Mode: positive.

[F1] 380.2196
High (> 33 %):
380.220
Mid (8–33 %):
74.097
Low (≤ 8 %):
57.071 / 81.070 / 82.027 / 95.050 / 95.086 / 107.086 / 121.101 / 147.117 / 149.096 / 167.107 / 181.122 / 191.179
Tentative composition C22H31NNaO3+. Another ion of the same compound would help confirm this. Confidence 0.88. tR 6.9 min.
Peaks:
57.071 = C4H9+
74.097 = C4H12N+
81.070 = C6H9+
82.027 = C2H5NNaO+
95.050 = C6H7O+
95.086 = C7H11+
107.086 = C8H11+
167.107 = C10H15O2+
181.122 = C11H17O2+
191.179 = C14H23+
380.220 = C22H31NNaO3+ precursor

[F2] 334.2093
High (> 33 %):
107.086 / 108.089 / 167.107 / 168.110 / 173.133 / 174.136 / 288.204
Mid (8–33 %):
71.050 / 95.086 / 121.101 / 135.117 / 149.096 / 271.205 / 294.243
Likely formula C20H28O4 ([M+H]+, ion C20H29O4+). The selected precursor is its M+1 isotope peak. Confidence 0.80. tR 6.6 min.

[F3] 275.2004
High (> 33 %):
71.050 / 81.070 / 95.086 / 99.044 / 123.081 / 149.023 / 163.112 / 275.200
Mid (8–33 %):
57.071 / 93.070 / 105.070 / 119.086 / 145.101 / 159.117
The ion is C18H27O2+. Confidence 1.00. tR 7.1 min.
Peaks:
57.071 = C4H9+
71.050 = C4H7O+
81.070 = C6H9+
93.070 = C7H9+
95.086 = C7H11+
99.044 = C5H7O2+
105.070 = C8H9+
119.086 = C9H11+
123.081 = C8H11O+
163.112 = C11H15O+
275.200 = C18H27O2+ precursor

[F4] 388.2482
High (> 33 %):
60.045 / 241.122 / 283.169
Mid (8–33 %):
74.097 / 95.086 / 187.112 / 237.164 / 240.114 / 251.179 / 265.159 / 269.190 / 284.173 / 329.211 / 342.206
Likely formula C23H33NO4 ([M+H]+, ion C23H34NO4+). Class: Prenol lipids. Confidence 0.73. tR 6.7 min.
Peaks:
60.045 = C2H6NO+
74.097 = C4H12N+
95.086 = C7H11+
187.112 = C13H15O+
237.164 = C18H21+
240.114 = C16H16O2+•
241.122 = C16H17O2+
251.179 = C19H23+
269.190 = C19H25O+
283.169 = C19H23O2+
329.211 = C21H29O3+
342.206 = C21H28NO3+

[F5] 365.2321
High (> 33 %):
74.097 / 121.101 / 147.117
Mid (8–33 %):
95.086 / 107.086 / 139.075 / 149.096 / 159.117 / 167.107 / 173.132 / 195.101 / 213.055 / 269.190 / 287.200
Likely formula C21H32O5 ([M+H]+, ion C21H33O5+). Confidence 0.84. tR 6.6 min.
Peaks:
95.086 = C7H11+
107.086 = C8H11+
139.075 = C8H11O2+
167.107 = C10H15O2+
195.101 = C11H15O3+
269.190 = C19H25O+

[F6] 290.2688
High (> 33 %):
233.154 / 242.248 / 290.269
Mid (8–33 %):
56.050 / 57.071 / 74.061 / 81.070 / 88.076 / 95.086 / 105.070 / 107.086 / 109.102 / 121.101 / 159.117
Tentative composition C16H36NO3+. Confidence 0.69. tR 7.0 min.
Peaks:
56.050 = C3H6N+
57.071 = C4H9+
74.061 = C3H8NO+
81.070 = C6H9+
88.076 = C4H10NO+
95.086 = C7H11+
105.070 = C8H9+
107.086 = C8H11+
109.102 = C8H13+
242.248 = C15H32NO+
290.269 = C16H36NO3+ precursor
Structure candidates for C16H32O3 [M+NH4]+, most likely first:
16-hydroxypalmitic acid, O=C(O)CCCCCCCCCCCCCCCO: 25%
hydroxyhexadecanoate, CCCCCCCCCCCCCCC(O)C(=O)O: 4%
none of these: 71%

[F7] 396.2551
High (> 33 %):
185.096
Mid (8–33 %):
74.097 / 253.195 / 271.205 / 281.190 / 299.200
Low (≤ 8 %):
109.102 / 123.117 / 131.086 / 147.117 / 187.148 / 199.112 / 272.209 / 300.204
Small ions: 109.102 C8H13+. No formula scored well. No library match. tR 6.6 min.

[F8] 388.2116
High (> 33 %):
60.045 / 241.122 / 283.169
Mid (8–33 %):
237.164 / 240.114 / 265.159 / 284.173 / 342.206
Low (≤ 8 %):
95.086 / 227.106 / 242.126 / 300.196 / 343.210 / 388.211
Likely formula C22H29NO5 ([M+H]+, ion C22H30NO5+). Class: Prenol lipids. Confidence 0.88. tR 6.8 min.
Peaks:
60.045 = C2H6NO+
95.086 = C7H11+
227.106 = C15H15O2+
237.164 = C18H21+
241.122 = C16H17O2+
265.159 = C19H21O+
283.169 = C19H23O2+
300.196 = C19H26NO2+
342.206 = C21H28NO3+
388.211 = C22H30NO5+ precursor

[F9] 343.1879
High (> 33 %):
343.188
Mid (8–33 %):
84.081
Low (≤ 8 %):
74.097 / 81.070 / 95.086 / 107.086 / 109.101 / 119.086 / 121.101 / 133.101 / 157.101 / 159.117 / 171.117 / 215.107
Small ions: 171.117 C13H15+, 157.101 C12H13+, 119.086 C9H11+, 109.101 C8H13+, 107.086 C8H11+, 95.086 C7H11+, 84.081 C5H10N+, 81.070 C6H9+. No formula scored well. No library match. tR 6.9 min.

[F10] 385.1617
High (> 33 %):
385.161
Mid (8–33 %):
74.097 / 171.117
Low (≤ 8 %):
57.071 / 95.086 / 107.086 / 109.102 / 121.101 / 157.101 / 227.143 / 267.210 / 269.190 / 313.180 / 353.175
The ion is C20H26NaO6+. Another ion of the same compound would help confirm this. tR 6.6 min.

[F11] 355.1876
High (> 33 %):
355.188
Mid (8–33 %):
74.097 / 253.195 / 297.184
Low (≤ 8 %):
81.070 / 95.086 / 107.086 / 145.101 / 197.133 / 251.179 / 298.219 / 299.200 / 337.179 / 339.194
Likely formula C20H28O4 ([M+Na]+, ion C20H28NaO4+). Confidence 0.94. tR 7.0 min.
Peaks:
81.070 = C6H9+
95.086 = C7H11+
107.086 = C8H11+
197.133 = C15H17+
253.195 = C19H25+
297.184 = C20H25O2+
337.179 = C20H26NaO3+
355.188 = C20H28NaO4+ precursor

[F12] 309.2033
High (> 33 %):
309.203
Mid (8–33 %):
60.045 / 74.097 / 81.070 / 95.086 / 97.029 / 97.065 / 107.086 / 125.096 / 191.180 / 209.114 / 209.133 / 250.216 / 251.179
Small ions: 125.096 C8H13O+, 107.086 C8H11+, 97.065 C6H9O+, 97.029 C5H5O2+, 95.086 C7H11+, 81.070 C6H9+, 74.097 C4H12N+. No formula scored well. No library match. tR 7.0 min.

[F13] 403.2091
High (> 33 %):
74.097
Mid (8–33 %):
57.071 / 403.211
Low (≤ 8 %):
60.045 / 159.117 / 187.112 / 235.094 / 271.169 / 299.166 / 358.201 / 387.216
Likely formula C21H32O6 ([M+Na]+, ion C21H32NaO6+). Some main peaks are unassigned, so the spectrum may be mixed. tR 6.5 min.

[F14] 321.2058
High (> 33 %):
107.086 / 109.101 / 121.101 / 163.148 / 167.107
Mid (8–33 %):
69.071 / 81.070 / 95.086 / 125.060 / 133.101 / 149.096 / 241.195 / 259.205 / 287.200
Likely formula C19H28O4 ([M+H]+, ion C19H29O4+). Confidence 0.84. tR 6.8 min.
Peaks:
69.071 = C5H9+
81.070 = C6H9+
95.086 = C7H11+
107.086 = C8H11+
109.101 = C8H13+
125.060 = C7H9O2+
163.148 = C12H19+
167.107 = C10H15O2+
241.195 = C18H25+
259.205 = C18H27O+

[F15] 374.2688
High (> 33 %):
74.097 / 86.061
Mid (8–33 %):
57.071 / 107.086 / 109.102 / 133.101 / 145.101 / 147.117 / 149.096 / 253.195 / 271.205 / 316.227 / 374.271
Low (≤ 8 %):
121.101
Likely formula C23H35NO3 ([M+H]+, ion C23H36NO3+). Confidence 0.84. tR 6.9 min.
Peaks:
57.071 = C4H9+
74.097 = C4H12N+
86.061 = C4H8NO+
107.086 = C8H11+
109.102 = C8H13+
253.195 = C19H25+
316.227 = C20H30NO2+
374.271 = C23H36NO3+ precursor

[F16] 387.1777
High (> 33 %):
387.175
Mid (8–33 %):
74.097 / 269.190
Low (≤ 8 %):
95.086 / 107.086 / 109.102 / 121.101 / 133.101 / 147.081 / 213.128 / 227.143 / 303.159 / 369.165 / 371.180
Small ions: 109.102 C8H13+, 107.086 C8H11+, 95.086 C7H11+. No formula scored well. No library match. tR 6.5 min.

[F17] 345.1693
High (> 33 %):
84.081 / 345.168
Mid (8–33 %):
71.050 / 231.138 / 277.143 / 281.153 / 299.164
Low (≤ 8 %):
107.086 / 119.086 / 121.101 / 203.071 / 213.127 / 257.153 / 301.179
Mass differences fit CH2O2 to 299.164. Small ions: 119.086 C9H11+, 107.086 C8H11+, 84.081 C5H10N+. No formula scored well. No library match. tR 6.6 min.

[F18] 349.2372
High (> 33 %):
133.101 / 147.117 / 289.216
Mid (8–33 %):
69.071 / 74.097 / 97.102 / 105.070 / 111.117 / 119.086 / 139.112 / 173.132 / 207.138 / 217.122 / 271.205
Likely formula C21H32O4 ([M+H]+, ion C21H33O4+). Confidence 0.86. tR 6.9 min.
Peaks:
69.071 = C5H9+
97.102 = C7H13+
105.070 = C8H9+
111.117 = C8H15+
119.086 = C9H11+
139.112 = C9H15O+
207.138 = C13H19O2+
217.122 = C14H17O2+
271.205 = C19H27O+
289.216 = C19H29O2+

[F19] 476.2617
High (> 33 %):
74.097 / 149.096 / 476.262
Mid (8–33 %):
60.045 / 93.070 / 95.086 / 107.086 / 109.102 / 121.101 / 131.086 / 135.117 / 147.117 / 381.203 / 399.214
Small ions: 109.102 C8H13+, 107.086 C8H11+, 95.086 C7H11+, 93.070 C7H9+. No formula scored well. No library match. tR 6.5 min.

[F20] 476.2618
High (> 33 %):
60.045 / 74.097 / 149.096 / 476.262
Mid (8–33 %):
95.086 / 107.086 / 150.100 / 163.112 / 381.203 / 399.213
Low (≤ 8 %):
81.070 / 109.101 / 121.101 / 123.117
Small ions: 163.112 C11H15O+, 109.101 C8H13+, 107.086 C8H11+, 95.086 C7H11+, 81.070 C6H9+, 74.097 C4H12N+. No formula scored well. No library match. tR 7.0 min.

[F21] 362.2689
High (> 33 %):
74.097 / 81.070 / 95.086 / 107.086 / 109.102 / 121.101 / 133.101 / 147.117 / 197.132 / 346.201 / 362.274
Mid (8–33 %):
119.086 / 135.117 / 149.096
Small ions: 119.086 C9H11+, 109.102 C8H13+, 107.086 C8H11+, 95.086 C7H11+, 81.070 C6H9+. No formula scored well. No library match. tR 6.9 min.

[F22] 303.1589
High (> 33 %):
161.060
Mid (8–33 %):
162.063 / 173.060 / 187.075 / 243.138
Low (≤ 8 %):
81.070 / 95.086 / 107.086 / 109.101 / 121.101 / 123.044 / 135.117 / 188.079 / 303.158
Likely formula C18H22O4 ([M+H]+, ion C18H23O4+). Confidence 0.74. tR 7.0 min.
Peaks:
107.086 = C8H11+
123.044 = C7H7O2+
161.060 = C10H9O2+
173.060 = C11H9O2+
187.075 = C12H11O2+
243.138 = C16H19O2+
303.158 = C18H23O4+ precursor
Structure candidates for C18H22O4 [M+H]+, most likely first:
COC(=O)C1(C)CCCC2(C)c3ccc(O)cc3C(=O)CC12: 10%
COC(=O)C1(C)CCCC2(C)c3cc(O)c(O)cc3C=CC12: 8%
COC(=O)C1(C)CCCC2(C)c3cc(O)ccc3C(=O)CC12 (in silico): 3%
none of these: 79%

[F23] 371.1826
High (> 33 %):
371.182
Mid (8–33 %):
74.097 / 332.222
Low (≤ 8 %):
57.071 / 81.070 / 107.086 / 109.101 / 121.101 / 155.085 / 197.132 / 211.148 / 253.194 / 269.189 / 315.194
Tentative composition C20H28NaO5+. Confidence 0.62. tR 7.0 min.
Peaks:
57.071 = C4H9+
81.070 = C6H9+
107.086 = C8H11+
109.101 = C8H13+
155.085 = C12H11+
197.132 = C15H17+
211.148 = C16H19+
269.189 = C19H25O+
315.194 = C18H28NaO3+
371.182 = C20H28NaO5+ precursor

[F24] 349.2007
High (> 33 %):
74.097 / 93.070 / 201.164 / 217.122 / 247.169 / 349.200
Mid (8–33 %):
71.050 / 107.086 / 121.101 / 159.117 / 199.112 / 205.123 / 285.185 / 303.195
Likely formula C20H28O5 ([M+H]+, ion C20H29O5+). Confidence 0.75. tR 6.9 min.
Peaks:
71.050 = C4H7O+
93.070 = C7H9+
107.086 = C8H11+
199.112 = C14H15O+
201.164 = C15H21+
205.123 = C13H17O2+
217.122 = C14H17O2+
247.169 = C16H23O2+
285.185 = C19H25O2+
349.200 = C20H29O5+ precursor

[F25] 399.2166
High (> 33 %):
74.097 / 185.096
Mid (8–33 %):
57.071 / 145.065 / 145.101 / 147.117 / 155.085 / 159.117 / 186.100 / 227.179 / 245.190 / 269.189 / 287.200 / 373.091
Small ions: 155.085 C12H11+. No formula scored well. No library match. tR 6.6 min.

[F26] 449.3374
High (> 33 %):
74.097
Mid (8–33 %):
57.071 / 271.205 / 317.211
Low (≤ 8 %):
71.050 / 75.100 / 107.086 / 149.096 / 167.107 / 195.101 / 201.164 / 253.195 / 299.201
Tentative composition C26H45N2O4+. Another ion of the same compound would help confirm this. Confidence 0.61. tR 6.7 min.
Peaks:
57.071 = C4H9+
74.097 = C4H12N+
107.086 = C8H11+
201.164 = C15H21+
271.205 = C19H27O+
317.211 = C20H29O3+

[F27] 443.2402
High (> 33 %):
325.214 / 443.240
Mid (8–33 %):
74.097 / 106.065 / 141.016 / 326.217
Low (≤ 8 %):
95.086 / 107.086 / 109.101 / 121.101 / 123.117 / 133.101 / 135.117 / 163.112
Likely formula C24H36O6 ([M+Na]+, ion C24H36NaO6+). Confidence 0.81. tR 6.9 min.
Peaks:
95.086 = C7H11+
107.086 = C8H11+
109.101 = C8H13+
141.016 = C4H6NaO4+
163.112 = C11H15O+
325.214 = C20H30NaO2+
443.240 = C24H36NaO6+ precursor

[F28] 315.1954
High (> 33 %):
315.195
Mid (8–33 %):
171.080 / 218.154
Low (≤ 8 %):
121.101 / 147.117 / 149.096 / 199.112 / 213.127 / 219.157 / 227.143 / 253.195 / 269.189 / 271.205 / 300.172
The ion is C20H27O3+. Confidence 0.96. tR 7.0 min.
Peaks:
171.080 = C12H11O+
199.112 = C14H15O+
213.127 = C15H17O+
227.143 = C16H19O+
253.195 = C19H25+
269.189 = C19H25O+
271.205 = C19H27O+
300.172 = C19H24O3+•
315.195 = C20H27O3+ precursor
Structure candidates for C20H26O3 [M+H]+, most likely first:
12-Oxograndiflorenic acid, C=C1CC23CCC4C(C)(C(=O)O)CCCC4(C)C2=CC(=O)C1C3: 7%
CC(C)c1ccc2c(c1)C(=O)CC1C(C)(C(=O)O)CCCC21C: 4%
CC(C)c1ccc2c(c1)C(=O)C(O)C1C(C)(C=O)CCCC21C: 3%
none of these: 86%

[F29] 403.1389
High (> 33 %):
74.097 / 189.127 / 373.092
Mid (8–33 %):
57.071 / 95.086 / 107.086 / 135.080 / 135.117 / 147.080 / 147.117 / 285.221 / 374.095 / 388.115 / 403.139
Small ions: 135.080 C9H11O+, 107.086 C8H11+, 95.086 C7H11+. No formula scored well. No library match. tR 6.7 min.

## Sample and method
Source given for the study: environmental samples
MS platform: Q Exactive HF
Study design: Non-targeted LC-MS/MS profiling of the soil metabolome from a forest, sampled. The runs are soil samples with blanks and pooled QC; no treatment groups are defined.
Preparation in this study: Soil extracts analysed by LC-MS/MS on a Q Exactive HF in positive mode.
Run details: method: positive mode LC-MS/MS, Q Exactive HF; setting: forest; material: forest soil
Study: Tuebingen Forest Soil Meta-Metabolome
